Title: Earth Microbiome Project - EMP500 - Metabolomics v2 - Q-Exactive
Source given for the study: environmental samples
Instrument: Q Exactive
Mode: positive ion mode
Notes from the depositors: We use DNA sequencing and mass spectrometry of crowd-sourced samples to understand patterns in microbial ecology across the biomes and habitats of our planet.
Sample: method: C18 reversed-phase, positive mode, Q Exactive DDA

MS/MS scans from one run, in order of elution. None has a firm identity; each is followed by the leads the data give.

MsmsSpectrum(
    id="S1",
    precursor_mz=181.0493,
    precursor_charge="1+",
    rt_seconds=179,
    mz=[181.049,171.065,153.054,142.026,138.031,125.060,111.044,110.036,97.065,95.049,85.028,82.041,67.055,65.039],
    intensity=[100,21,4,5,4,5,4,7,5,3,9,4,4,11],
    ion=["precursor","","C8H9O3+ (loss of CO)","C6H6O4+•","C7H6O3+•","C7H9O2+ (loss of C2O2)","C6H7O2+ (loss of C3H2O2)","C6H6O2+•","C6H9O+ (loss of C3O3)","C6H7O+ (loss of C3H2O3)","C4H5O2+ (loss of C5H4O2)","","C5H7+","C5H5+"]
)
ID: Composition C9H9O4+; not identified further. Class: Benzene and substituted derivatives.

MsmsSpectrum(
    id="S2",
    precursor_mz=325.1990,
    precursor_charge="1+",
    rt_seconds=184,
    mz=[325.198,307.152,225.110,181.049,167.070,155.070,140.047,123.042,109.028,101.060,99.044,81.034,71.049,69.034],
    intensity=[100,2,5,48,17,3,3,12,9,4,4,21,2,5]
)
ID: By mass alone: 155.070 C8H11O3+, 109.028 C6H5O2+, 101.060 C5H9O2+, 99.044 C5H7O2+, 81.034 C5H5O+, 69.034 C4H5O+. No formula scored well. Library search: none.

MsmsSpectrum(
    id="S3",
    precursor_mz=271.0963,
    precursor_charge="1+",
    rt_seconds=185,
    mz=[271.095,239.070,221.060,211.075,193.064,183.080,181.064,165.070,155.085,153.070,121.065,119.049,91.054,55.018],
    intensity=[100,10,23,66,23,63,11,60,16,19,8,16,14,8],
    ion=["precursor","C15H11O3+ (loss of CH4O)","C15H9O2+ (loss of CH6O2)","C14H11O2+ (loss of C2H4O2)","C14H9O+ (loss of C2H6O3)","C13H11O+ (loss of C3H4O3)","C13H9O+ (loss of C3H6O3)","C13H9+","C12H11+","C12H9+","C8H9O+","C8H7O+","C7H7+","C3H3O+"]
)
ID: Tentatively COc1cc(C=Cc2ccc(O)c(C=O)c2)ccc1O or a related isomer (C16H14O4, [M+H]+). Class: Stilbenes.
Candidates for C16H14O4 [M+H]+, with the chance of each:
COc1cc(C=Cc2ccc(O)c(C=O)c2)ccc1O (0.12)
COc1cc(C=Cc2ccc(O)cc2)cc(C=O)c1O (in silico) (0.05)
something else (0.83)

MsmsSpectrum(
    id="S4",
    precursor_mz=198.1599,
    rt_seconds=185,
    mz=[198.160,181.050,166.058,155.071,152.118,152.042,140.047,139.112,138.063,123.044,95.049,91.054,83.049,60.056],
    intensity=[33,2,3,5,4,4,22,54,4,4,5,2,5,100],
    ion=["precursor","","","","","","","C9H15O+ (loss of CH5N3)","","","C6H7O+","","C5H7O+",""]
)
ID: C10H20N3O+; most likely C10H19N3O as [M+H]+. No structure assigned.

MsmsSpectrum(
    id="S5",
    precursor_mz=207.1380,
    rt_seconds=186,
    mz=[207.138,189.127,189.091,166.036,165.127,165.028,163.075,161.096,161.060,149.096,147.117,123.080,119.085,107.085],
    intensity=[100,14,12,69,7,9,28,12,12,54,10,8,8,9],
    ion=["precursor","C13H17O+ (loss of H2O)","","","C11H17O+ (loss of C2H2O)","","C10H11O2+ (loss of C3H8)","C11H13O+ (loss of C2H6O)","","C10H13O+ (loss of C3H6O)","C11H15+ (loss of C2H4O2)","C8H11O+ (loss of C5H8O)","C9H11+ (loss of C4H8O2)","C8H11+"]
)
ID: Composition C13H19O2+; not identified further.
Candidates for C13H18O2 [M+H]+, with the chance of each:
3,5,5-trimethyl-4-[(E)-3-oxobut-1-enyl]cyclohex-3-en-1-one, CC(=O)C=CC1=C(C)CC(=O)CC1(C)C (0.10)
4-Oxo-b-ionone, CC(=O)C=CC1=C(C)C(=O)CCC1(C)C (0.05)
something else (0.85)

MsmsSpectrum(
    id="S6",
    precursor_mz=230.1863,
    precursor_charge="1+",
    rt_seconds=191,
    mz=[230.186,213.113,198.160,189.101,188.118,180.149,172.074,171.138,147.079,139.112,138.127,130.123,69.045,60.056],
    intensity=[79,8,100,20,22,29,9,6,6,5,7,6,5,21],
    ion=["precursor","","C10H20N3O+ (loss of CH4O)","","","C10H18N3+ (loss of CH6O2)","","C10H19O2+ (loss of CH5N3)","","C9H15O+ (loss of C2H9N3O)","C9H16N+ (loss of C2H8N2O2)","C7H16NO+","C3H5N2+",""]
)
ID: C11H24N3O2+; most likely C11H23N3O2 as [M+H]+. No structure assigned.

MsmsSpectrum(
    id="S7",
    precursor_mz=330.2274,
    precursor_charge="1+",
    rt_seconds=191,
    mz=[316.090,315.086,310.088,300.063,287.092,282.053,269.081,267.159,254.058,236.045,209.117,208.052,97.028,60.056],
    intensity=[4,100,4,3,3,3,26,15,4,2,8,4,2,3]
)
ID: Ion formula probably C17H32NO5+. This scan alone may not settle the call. Much of the strong signal is not assigned to this ion.

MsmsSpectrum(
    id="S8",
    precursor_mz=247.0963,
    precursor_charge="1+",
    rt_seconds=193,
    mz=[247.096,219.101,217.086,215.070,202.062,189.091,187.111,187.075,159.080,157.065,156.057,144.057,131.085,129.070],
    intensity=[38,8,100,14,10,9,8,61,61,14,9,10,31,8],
    ion=["precursor","C13H15O3+ (loss of CO)","C13H13O3+ (loss of CH2O)","C13H11O3+ (loss of CH4O)","C12H10O3+•","C12H13O2+ (loss of C2H2O2)","","C12H11O2+ (loss of C2H4O2)","C11H11O+ (loss of C3H4O3)","C11H9O+ (loss of C3H6O3)","","C10H8O+•","C10H11+","C10H9+"]
)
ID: Composition C14H15O4+; not identified further. This scan alone may not settle the call.

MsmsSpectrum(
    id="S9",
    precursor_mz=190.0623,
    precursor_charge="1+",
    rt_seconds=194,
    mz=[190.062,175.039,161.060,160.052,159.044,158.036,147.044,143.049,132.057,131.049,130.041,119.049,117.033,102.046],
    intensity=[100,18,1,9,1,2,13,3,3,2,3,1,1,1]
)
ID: Probably not a sample metabolite as such: calcium adduct ion, CaC5H14N2O3+.

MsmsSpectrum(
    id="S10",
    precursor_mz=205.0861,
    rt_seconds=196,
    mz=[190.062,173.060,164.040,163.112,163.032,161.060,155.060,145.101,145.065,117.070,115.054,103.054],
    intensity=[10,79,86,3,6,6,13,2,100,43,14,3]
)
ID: Neutral losses: CH4O to 173.060, C2H4O2 to 145.065. By mass alone: 117.070 C9H9+, 115.054 C9H7+. No formula scored well. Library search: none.

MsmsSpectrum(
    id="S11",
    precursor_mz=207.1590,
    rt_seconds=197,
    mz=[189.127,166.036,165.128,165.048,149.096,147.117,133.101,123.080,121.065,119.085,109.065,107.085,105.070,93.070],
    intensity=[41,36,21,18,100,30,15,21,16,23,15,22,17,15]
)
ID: Ion formula probably C10H23O4+.

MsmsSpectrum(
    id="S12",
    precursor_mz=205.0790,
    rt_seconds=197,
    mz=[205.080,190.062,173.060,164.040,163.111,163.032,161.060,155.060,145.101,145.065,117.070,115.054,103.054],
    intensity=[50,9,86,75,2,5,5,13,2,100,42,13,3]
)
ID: Composition C11H13N2S+; not identified further. This scan alone may not settle the call.

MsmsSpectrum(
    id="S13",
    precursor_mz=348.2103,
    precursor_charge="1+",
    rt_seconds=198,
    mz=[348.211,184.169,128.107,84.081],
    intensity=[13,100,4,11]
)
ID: Candidate ion formulas, none certain: C19H30N3OS+ (100% of fragment height). If right, neutral C19H29N3OS, [M+H]+. Under C19H30N3OS+: peaks explained: 184.169 C11H22NO+, 84.081 C5H10N+. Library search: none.

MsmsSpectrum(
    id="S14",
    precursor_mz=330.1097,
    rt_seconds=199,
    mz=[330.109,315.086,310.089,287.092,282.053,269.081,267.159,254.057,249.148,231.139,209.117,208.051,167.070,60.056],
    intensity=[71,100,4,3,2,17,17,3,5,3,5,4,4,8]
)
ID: Reads as metal adduct ion.

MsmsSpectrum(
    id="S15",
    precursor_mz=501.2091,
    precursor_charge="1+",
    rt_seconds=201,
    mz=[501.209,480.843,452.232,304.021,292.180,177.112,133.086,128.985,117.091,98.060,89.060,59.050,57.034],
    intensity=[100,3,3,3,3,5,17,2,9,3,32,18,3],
    ion=["precursor","","","","C19H25NaO+•","C8H17O4+","C6H13O3+","","C6H13O2+","","C4H9O2+","C3H7O+","C3H5O+"]
)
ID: Ion formula probably C25H34NaO9+.

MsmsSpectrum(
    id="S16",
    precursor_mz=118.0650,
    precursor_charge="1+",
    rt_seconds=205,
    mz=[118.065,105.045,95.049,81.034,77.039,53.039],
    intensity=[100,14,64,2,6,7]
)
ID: Ion formula probably C8H8N+.

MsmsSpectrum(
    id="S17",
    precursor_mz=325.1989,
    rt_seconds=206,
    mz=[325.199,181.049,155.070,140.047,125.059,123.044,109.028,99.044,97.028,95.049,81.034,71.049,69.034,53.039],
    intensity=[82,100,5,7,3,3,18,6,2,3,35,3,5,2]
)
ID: Ion formula probably C16H30NaO5+. This ion alone may not settle the call.

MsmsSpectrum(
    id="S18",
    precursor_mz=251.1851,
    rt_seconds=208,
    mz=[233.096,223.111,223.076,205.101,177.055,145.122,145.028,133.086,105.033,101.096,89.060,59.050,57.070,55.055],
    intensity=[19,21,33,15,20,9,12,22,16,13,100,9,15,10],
    ion=["","","","","","C8H17O2+","","C6H13O3+","","C6H13O+","C4H9O2+","C3H7O+","C4H9+","C4H7+"]
)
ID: Tentatively Tetraethyleneglycol monobutyl ether, CCCCOCCOCCOCCOCCO or a related isomer (C12H26O5, [M+H]+).
Candidates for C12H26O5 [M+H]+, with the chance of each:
Tetraethyleneglycol monobutyl ether, CCCCOCCOCCOCCOCCO (0.32)
something else (0.68)

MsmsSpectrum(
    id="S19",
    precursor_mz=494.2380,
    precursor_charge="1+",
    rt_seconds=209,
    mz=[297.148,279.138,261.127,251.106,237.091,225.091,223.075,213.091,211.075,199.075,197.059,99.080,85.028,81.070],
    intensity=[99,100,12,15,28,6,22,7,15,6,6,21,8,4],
    ion=["C19H21O3+","","C19H17O+","C17H15O2+","C16H13O2+","C15H13O2+","C15H11O2+","C14H13O2+","C14H11O2+","C13H11O2+","C13H9O2+","C6H11O+","C4H5O2+",""]
)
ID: Composition C25H36NO9+; not identified further.

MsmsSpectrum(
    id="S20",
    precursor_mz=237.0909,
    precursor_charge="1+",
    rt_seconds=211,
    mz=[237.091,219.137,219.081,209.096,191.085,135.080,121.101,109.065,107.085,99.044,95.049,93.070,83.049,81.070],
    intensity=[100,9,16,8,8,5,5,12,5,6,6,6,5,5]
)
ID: Composition C16H13O2+; not identified further.

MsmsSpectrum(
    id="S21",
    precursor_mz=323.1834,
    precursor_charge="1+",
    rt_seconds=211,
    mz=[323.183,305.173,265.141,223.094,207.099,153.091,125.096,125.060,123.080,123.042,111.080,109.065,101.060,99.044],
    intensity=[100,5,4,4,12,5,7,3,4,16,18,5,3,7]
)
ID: Neutral losses: H2O to 305.173. By mass alone: 125.096 C8H13O+, 125.060 C7H9O2+, 123.080 C8H11O+, 111.080 C7H11O+, 109.065 C7H9O+, 101.060 C5H9O2+, 99.044 C5H7O2+. Candidate ion formulas, none certain: C16H28NaO5+ (100% of fragment height). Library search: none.

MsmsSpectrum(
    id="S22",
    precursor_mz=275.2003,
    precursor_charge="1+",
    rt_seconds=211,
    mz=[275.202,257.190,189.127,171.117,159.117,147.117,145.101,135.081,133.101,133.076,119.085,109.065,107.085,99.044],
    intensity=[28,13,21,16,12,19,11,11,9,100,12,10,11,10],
    ion=["precursor","C18H25O+ (loss of H2O)","C13H17O+ (loss of C5H10O)","C13H15+","C12H15+","C11H15+","C11H13+","","C10H13+","","C9H11+","C7H9O+","C8H11+","C5H7O2+"]
)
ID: Composition C18H27O2+; not identified further.

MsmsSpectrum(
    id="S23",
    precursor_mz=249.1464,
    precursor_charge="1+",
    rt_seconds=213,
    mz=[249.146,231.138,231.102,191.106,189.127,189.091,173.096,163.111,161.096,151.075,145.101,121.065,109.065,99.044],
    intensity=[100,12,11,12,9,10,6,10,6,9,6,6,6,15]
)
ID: By mass alone: 163.111 C11H15O+, 121.065 C8H9O+, 109.065 C7H9O+, 99.044 C5H7O2+. No formula scored well. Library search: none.

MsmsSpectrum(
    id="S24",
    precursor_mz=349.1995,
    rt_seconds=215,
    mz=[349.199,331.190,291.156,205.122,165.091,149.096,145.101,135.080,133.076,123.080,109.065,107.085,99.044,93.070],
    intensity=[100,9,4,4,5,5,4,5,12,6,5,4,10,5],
    ion=["precursor","C20H27O4+ (loss of H2O)","","C13H17O2+","C10H13O2+","C10H13O+","C11H13+","C9H11O+","","C8H11O+","C7H9O+","C8H11+","C5H7O2+","C7H9+"]
)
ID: Composition C20H29O5+; not identified further.

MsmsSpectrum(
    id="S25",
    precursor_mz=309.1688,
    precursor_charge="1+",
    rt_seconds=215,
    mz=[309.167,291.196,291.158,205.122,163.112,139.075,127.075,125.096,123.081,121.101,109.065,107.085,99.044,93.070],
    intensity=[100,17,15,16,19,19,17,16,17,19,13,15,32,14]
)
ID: Neutral losses: H2O to 291.158, C6H10O4 to 163.112. Candidate ion formulas, none certain: C17H25O5+ (86% of fragment height). Under C17H25O5+: main product ions: 291.158 C17H23O4+, 205.122 C13H17O2+, 163.112 C11H15O+, 139.075 C8H11O2+, 127.075 C7H11O2+, 125.096 C8H13O+, 123.081 C8H11O+, 121.101 C9H13+, 109.065 C7H9O+, 107.085 C8H11+, 99.044 C5H7O2+, 93.070 C7H9+. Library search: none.

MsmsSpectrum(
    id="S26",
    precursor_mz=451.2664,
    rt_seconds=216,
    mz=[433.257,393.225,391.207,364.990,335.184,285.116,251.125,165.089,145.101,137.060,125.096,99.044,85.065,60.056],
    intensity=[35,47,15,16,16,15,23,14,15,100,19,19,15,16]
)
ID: Candidate ion formulas, none certain: C23H40NaO7+ (74% of fragment height). If right, neutral C23H40O7, [M+Na]+. Under C23H40NaO7+: assigned ions: 433.257 C23H38NaO6+, 393.225 C20H34NaO6+, 335.184 C17H28NaO5+, 251.125 C12H20NaO4+, 165.089 C8H14NaO2+, 145.101 C11H13+, 137.060 C8H9O2+, 125.096 C8H13O+, 99.044 C5H7O2+, 85.065 C5H9O+. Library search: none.

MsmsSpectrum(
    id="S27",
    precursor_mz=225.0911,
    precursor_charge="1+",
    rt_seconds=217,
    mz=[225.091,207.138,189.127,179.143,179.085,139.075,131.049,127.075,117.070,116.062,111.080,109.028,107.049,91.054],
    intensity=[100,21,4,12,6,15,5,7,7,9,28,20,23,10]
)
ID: C15H13O2+; most likely C15H12O2 as [M+H]+. No structure assigned.

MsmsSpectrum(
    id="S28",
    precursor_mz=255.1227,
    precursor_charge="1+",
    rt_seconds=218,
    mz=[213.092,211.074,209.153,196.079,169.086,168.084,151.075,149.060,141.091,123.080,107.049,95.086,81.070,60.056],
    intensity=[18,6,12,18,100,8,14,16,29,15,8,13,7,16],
    ion=["","","","","C9H13O3+ (loss of C4H6O2)","","C9H11O2+","C9H9O2+","C8H13O2+","C8H11O+","C7H7O+","C7H11+","C6H9+",""]
)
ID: C13H19O5+; most likely C13H18O5 as [M+H]+. No structure assigned. This scan alone may not settle the call.

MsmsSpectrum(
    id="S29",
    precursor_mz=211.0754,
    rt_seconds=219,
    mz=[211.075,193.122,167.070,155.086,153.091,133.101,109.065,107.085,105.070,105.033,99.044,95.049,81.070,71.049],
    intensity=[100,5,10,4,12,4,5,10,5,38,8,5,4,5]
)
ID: C14H11O2+; most likely C14H10O2 as [M+H]+. No structure assigned.
